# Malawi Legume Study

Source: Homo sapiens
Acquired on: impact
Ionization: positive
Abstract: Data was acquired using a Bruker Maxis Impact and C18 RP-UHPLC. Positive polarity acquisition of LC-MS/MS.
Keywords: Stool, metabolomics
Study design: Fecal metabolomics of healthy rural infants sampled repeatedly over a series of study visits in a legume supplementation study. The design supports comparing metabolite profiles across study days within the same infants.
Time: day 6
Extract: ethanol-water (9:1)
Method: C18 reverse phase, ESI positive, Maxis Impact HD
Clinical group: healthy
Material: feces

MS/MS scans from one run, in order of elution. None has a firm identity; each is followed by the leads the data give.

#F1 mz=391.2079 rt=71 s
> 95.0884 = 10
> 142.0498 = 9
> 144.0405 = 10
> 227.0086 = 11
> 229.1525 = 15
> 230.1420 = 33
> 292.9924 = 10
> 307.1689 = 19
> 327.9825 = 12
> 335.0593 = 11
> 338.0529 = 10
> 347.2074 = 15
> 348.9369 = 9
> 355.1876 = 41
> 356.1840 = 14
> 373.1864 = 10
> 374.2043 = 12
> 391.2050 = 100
Mass differences fit 2 H2O to 355.1876, C6H10O5 to 229.1525.

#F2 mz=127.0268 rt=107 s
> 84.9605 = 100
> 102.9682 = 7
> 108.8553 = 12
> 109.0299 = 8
Reads as inorganic or metal-containing ion. Confidence 0.80.

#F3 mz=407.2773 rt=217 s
> 111.0796 = 9 = C7H11O+
> 157.1008 = 12 = C12H13+
> 161.1314 = 16
> 195.1183 = 12 = C15H15+
> 197.1334 = 16 = C15H17+
> 199.1451 = 19
> 203.1395 = 11
> 225.1628 = 9
> 252.0919 = 9
> 271.1716 = 13
> 293.1370 = 10
> 307.2410 = 22 = C23H31+
> 353.2466 = 100 = C24H33O2+ loss of 3 H2O
> 354.2480 = 16
> 371.2592 = 35 = C24H35O3+ loss of 2 H2O
> 372.2701 = 12
> 389.2691 = 9 = C24H37O4+ loss of H2O
> 407.2805 = 32 = C24H39O5+ (precursor)
Composition C24H39O5+; not identified further. A better scan would help confirm this. Confidence 0.95.
